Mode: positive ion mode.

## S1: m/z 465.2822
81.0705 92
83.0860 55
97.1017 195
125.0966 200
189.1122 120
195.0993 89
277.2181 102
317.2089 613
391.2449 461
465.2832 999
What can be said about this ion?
Ranked ion formulas (unconfirmed): C24H42NaO7+ (82% of fragment height). By mass alone: 125.0966 C8H13O+, 97.1017 C7H13+, 81.0705 C6H9+. RT 5.3 min.

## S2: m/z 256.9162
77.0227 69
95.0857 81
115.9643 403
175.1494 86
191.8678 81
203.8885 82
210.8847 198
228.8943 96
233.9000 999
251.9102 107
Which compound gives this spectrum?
Likely inorganic or metal-containing ion. (p = 0.80). RT 6.2 min.

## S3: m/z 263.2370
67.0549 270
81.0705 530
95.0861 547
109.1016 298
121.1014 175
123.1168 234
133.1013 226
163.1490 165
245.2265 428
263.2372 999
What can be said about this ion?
The ion is C18H31O+. Class: Fatty Acyls. (p = 1.00). RT 5.4 min.

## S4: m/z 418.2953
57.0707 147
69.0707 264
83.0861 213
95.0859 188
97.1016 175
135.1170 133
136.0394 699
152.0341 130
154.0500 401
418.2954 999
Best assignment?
Peaks explained: 154.0500 C7H8NO3+, 136.0394 C7H6NO2+. A weak lead: FA 18:1 amide of 5-aminosalicylic acid, C25H39NO4, [M+H]+. (p = 0.52). RT 6.0 min.

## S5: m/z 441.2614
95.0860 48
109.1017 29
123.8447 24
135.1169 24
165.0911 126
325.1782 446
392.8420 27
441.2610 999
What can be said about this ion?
Peaks explained: 325.1782 C19H26NaO3+, 165.0911 C10H13O2+, 135.1169 C10H15+, 109.1017 C8H13+, 95.0860 C7H11+. [M+Na]+ of C25H38O5, probably Simvastatin, CCC(C)(C)C(=O)OC1CC(C)C=C2C=CC(C)C(CCC3CC(O)CC(=O)O3)C21. Class: Lactones. (p = 0.73). RT 5.5 min.
Chance of each structure for C25H38O5 [M+Na]+: Simvastatin, CCC(C)(C)C(=O)OC1CC(C)C=C2C=CC(C)C(CCC3CC(O)CC(=O)O3)C21 0.73; CCC(CC)C(=O)OC1CC(C)C=C2C=CC(C)C(CCC3CC(O)CC(=O)O3)C21 0.05; something else 0.22

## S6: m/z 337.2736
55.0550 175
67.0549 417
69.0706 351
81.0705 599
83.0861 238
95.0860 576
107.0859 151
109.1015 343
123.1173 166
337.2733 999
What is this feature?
Fragments: 95.0860 C7H11+, 81.0705 C6H9+, 69.0706 C5H9+, 67.0549 C5H7+. A weak lead: MG 18:2, C21H38O4, [M+H-H2O]+. (p = 0.58). RT 6.0 min.

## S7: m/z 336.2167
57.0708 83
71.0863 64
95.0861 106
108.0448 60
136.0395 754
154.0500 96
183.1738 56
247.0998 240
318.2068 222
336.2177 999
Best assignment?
Peaks explained: 318.2068 C19H28NO3+, 154.0500 C7H8NO3+, 136.0395 C7H6NO2+, 95.0861 C7H11+, 71.0863 C5H11+, 57.0708 C4H9+. Tentatively 5-(dodecanoylamino)-2-hydroxybenzoic acid, CCCCCCCCCCCC(=O)Nc1ccc(O)c(C(=O)O)c1 or a related isomer (C19H29NO4, [M+H]+). Class: Benzene and substituted derivatives. (p = 0.62). RT 5.6 min.
Chance of each structure for C19H29NO4 [M+H]+: 5-(dodecanoylamino)-2-hydroxybenzoic acid, CCCCCCCCCCCC(=O)Nc1ccc(O)c(C(=O)O)c1 0.62; something else 0.38

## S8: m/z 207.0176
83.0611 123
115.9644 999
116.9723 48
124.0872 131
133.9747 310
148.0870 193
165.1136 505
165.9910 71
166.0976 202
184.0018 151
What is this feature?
By mass alone: 83.0611 C4H7N2+. RT 5.4 min.

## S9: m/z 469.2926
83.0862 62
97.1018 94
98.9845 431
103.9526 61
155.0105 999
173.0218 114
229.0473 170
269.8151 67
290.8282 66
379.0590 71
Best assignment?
Peaks explained: 229.0473 C6H14O7P+, 173.0218 C3H10O6P+, 155.0105 C3H8O5P+, 98.9845 H4O4P+, 97.1018 C7H13+, 83.0862 C6H11+. A weak lead: LPG O-16:1, C22H45O8P, [M+H]+. (p = 0.68). RT 5.5 min.

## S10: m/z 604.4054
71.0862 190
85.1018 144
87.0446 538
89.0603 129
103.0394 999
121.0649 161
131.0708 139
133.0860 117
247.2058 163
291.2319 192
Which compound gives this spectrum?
Assigned ions: 291.2319 C19H31O2+, 103.0394 C4H7O3+, 87.0446 C4H7O2+. Tentatively CCCCCCCCCc1ccc(OCCOCCOCCOCCOCCOCCOCCOCC(=O)O)cc1 or a related isomer (C31H54O10, [M+NH4]+). Class: Phenol ethers. (p = 0.52). RT 5.7 min.
Chance of each structure for C31H54O10 [M+NH4]+: CCCCCCCCCc1ccc(OCCOCCOCCOCCOCCOCCOCCOCC(=O)O)cc1 0.39; CCC(C)CCC(CC)c1ccc(OCCOCCOCCOCCOCCOCCOCCOCC(=O)O)cc1 0.05; CCCCCCC(C)(C)c1ccc(OCCOCCOCCOCCOCCOCCOCCOCC(=O)O)cc1 (in silico) 0.03; something else 0.53

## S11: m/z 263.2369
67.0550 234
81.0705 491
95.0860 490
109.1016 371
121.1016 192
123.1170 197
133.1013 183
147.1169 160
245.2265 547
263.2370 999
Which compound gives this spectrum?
Assigned ions: 245.2265 C18H29+, 95.0860 C7H11+, 81.0705 C6H9+. The ion is C18H31O+. Class: Fatty Acyls. (p = 1.00). RT 6.5 min.

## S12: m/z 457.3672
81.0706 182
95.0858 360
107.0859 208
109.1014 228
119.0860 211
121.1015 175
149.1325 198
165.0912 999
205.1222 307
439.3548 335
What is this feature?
Main product ions: 165.0912 C10H13O2+, 95.0858 C7H11+. Likely formula C30H48O3 ([M+H]+, ion C30H49O3+). (p = 0.70). RT 5.7 min.
Chance of each structure for C30H48O3 [M+H]+: CCC(C)=CCCC(C)=CCCC(C)=CCCC(C)(O)CCc1c(C)c(O)c(C)c(C)c1O 0.06; Cc1c(C)c2c(c(C)c1O)CCC(C)(C(=C=O)CCC(C)CCCC(C)CCCC(C)C)O2 0.04; something else 0.90

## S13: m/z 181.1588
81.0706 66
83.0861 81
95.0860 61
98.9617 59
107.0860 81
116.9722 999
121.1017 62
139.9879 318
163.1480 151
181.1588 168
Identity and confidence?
Assigned ions: 163.1480 C12H19+, 107.0860 C8H11+, 83.0861 C6H11+. The ion is C12H21O+. Much of the strong signal is not assigned to this ion. RT 5.3 min.

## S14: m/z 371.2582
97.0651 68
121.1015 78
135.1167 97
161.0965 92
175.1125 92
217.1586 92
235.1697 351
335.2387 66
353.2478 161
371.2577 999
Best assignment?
Fragments: 353.2478 C24H33O2+, 235.1697 C15H23O2+, 175.1125 C12H15O+, 135.1167 C10H15+. [M+H]+ of C24H34O3, probably 3-oxochola-4,6-dien-24-oate, CC(CCC(=O)O)C1CCC2C3C=CC4=CC(=O)CCC4(C)C3CCC12C. Class: Steroids and steroid derivatives. (p = 0.81). RT 5.2 min.
Chance of each structure for C24H34O3 [M+H]+: 3-oxochola-4,6-dien-24-oate, CC(CCC(=O)O)C1CCC2C3C=CC4=CC(=O)CCC4(C)C3CCC12C 0.81; something else 0.19

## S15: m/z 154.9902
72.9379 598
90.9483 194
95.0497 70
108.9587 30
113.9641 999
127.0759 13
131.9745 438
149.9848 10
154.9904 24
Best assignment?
Likely inorganic or metal-containing ion. (p = 0.80). RT 5.1 min.

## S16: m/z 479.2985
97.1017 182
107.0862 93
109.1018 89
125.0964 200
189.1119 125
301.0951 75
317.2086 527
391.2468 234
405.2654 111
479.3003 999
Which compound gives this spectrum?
Ranked ion formulas (unconfirmed): C25H44NaO7+ (84% of fragment height). By mass alone: 125.0964 C8H13O+, 107.0862 C8H11+, 97.1017 C7H13+. RT 5.5 min.

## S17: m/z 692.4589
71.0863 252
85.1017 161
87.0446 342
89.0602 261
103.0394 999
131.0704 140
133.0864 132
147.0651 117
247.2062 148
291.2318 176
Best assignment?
Fragments: 103.0394 C4H7O3+, 89.0602 C4H9O2+, 87.0446 C4H7O2+. Tentatively CCCCCCCCCc1ccc(OCCOCCOCCOCCOCCOCCOCCOCCOCCOCC(=O)O)cc1 or a related isomer (C35H62O12, [M+NH4]+). (p = 0.53). RT 5.7 min.
Chance of each structure for C35H62O12 [M+NH4]+: CCCCCCCCCc1ccc(OCCOCCOCCOCCOCCOCCOCCOCCOCCOCC(=O)O)cc1 0.42; CCC(C)CCC(CC)c1ccc(OCCOCCOCCOCCOCCOCCOCCOCCOCCOCC(=O)O)cc1 0.06; something else 0.52

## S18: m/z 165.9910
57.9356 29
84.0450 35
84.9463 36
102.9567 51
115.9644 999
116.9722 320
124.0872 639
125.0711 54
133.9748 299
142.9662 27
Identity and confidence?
Likely inorganic or metal-containing ion. (p = 0.80). RT 6.3 min.

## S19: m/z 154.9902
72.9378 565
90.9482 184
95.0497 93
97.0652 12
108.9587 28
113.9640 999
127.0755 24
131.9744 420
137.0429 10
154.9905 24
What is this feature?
Likely inorganic or metal-containing ion. (p = 0.80). RT 5.5 min.

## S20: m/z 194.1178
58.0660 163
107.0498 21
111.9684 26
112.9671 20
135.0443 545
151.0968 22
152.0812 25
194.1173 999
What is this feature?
Peaks explained: 135.0443 C8H7O2+, 58.0660 C3H8N+. [M]+ of C11H16NO2; best candidate, uncertain: (4-carboxyphenyl)methyl-trimethylazanium, C[N+](C)(C)Cc1ccc(C(=O)O)cc1. (p = 0.58). RT 6.4 min.
Chance of each structure for C11H16NO2 [M]+: (4-carboxyphenyl)methyl-trimethylazanium, C[N+](C)(C)Cc1ccc(C(=O)O)cc1 0.58; (3-carboxyphenyl)methyl-trimethylazanium, C[N+](C)(C)Cc1cccc(C(=O)O)c1 0.06; something else 0.36

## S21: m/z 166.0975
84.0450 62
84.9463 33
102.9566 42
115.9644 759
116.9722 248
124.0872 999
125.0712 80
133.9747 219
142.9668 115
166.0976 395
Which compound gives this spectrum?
The ion is C8H12N3O+. A better scan would help confirm this. RT 5.5 min.

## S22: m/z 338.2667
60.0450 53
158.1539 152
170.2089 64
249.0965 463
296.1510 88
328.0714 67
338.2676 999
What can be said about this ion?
The ion is C18H37NNaO3+. This ion alone may not settle the call. RT 5.3 min.

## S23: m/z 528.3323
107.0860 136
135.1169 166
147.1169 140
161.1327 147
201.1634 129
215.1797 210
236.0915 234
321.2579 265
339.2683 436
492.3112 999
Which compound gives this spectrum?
Fragments: 492.3112 C31H42NO4+, 339.2683 C24H35O+, 321.2579 C24H33+, 236.0915 C12H14NO4+. Likely formula C31H45NO6 ([M+H]+, ion C31H46NO6+). Class: Steroids and steroid derivatives. (p = 0.89). RT 5.1 min.
Chance of each structure for C31H45NO6 [M+H]+: CC(CCC(=O)Nc1ccc(O)c(C(=O)O)c1)C1CCC2C3CCC4CC(O)CCC4(C)C3CC(O)C12C (in silico) 0.15; CC(CCC(=O)Nc1ccc(O)c(C(=O)O)c1)C1CCC2C3C(O)CC4CC(O)CCC4(C)C3CCC12C 0.06; something else 0.79

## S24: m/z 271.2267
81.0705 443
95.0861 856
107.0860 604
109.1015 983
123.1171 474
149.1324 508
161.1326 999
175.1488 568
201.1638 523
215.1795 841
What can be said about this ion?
Peaks explained: 175.1488 C13H19+, 109.1015 C8H13+, 107.0860 C8H11+, 95.0861 C7H11+. The ion is C16H31O3+. (p = 0.98). RT 5.4 min.

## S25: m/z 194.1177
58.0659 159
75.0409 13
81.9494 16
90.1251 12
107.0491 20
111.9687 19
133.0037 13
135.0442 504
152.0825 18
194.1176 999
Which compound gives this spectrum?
[M]+ of C11H16NO2; best candidate, uncertain: (4-carboxyphenyl)methyl-trimethylazanium, C[N+](C)(C)Cc1ccc(C(=O)O)cc1. (p = 0.58). RT 5.2 min.
Chance of each structure for C11H16NO2 [M]+: (4-carboxyphenyl)methyl-trimethylazanium, C[N+](C)(C)Cc1ccc(C(=O)O)cc1 0.58; (3-carboxyphenyl)methyl-trimethylazanium, C[N+](C)(C)Cc1cccc(C(=O)O)c1 0.06; something else 0.36

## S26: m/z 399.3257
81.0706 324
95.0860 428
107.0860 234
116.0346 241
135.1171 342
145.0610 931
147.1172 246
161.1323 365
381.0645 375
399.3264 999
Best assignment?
Main product ions: 161.1323 C12H17+, 95.0860 C7H11+. The ion is C27H43O2+. Class: Steroids and steroid derivatives. (p = 1.00). RT 5.1 min.
Chance of each structure: 3beta,7beta-Dihydroxy-5beta-cholestan-26-oic acid, CC(CCCC(C)C1CCC2C3C(O)CC4CC(O)CCC4(C)C3CCC12C)C(=O)O as [M+H-2H2O]+ 0.11; 3-hydroxy-5-cholestenoic acid, CC(CCCC(C)C1CCC2C3CC=C4CC(O)CCC4(C)C3CCC12C)C(=O)O as [M+H-H2O]+ 0.10; something else 0.79

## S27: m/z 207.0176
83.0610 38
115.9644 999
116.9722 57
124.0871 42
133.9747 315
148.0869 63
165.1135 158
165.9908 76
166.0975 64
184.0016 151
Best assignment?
Unassigned. RT 6.5 min.

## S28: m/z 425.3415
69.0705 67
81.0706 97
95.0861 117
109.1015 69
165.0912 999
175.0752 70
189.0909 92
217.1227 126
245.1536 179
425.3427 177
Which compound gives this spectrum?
Peaks explained: 245.1536 C16H21O2+, 217.1227 C14H17O2+, 165.0912 C10H13O2+. [M+H]+ of C29H44O2; best candidate, uncertain: alpha-Tocotrienol, CC(C)=CCCC(C)=CCCC(C)=CCCC1(C)CCc2c(C)c(O)c(C)c(C)c2O1. Class: Prenol lipids. (p = 0.63). RT 5.9 min.
Chance of each structure for C29H44O2 [M+H]+: alpha-Tocotrienol, CC(C)=CCCC(C)=CCCC(C)=CCCC1(C)CCc2c(C)c(O)c(C)c(C)c2O1 0.63; C=CC(=C(C)CCC=C(C)CCCC(C)C)C1(C)CCc2c(C)c(O)c(C)c(C)c2O1 0.03; something else 0.34

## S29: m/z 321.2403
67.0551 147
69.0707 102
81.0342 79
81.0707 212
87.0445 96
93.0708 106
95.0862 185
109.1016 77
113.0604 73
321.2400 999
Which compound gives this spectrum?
Fragments: 95.0862 C7H11+, 81.0707 C6H9+. Tentative composition C18H34NaO3+. (p = 0.78). RT 6.1 min.

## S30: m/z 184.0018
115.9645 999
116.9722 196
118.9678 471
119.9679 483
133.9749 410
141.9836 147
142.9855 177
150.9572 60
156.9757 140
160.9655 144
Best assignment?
Likely inorganic or metal-containing ion. (p = 0.80). RT 6.2 min.

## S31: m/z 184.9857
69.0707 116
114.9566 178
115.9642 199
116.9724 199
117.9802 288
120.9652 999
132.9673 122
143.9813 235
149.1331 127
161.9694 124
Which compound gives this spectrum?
Likely inorganic or metal-containing ion. A better scan would help confirm this. (p = 0.78). RT 5.9 min.

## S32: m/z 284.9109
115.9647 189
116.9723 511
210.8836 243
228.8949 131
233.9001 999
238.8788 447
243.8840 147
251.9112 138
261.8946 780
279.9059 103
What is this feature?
Likely inorganic or metal-containing ion. (p = 0.80). RT 6.3 min.

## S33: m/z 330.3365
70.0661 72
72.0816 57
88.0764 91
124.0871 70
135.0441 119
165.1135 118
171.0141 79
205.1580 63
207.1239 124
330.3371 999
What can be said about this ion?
Main product ions: 88.0764 C4H10NO+, 70.0661 C4H8N+. Tentative composition C20H44NO2+. RT 5.3 min.

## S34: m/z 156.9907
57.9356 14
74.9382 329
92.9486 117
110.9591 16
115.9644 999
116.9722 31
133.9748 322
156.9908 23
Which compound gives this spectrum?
Likely inorganic or metal-containing ion. (p = 0.80). RT 6.2 min.

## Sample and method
Species: Homo sapiens
Instrument: Q Exactive
Extract: methanol-water (1:1)
Material: feces
Clinical group: rheumatoid arthritis
Treatment: anti-inflammatory diet
Time: visit T2
Method: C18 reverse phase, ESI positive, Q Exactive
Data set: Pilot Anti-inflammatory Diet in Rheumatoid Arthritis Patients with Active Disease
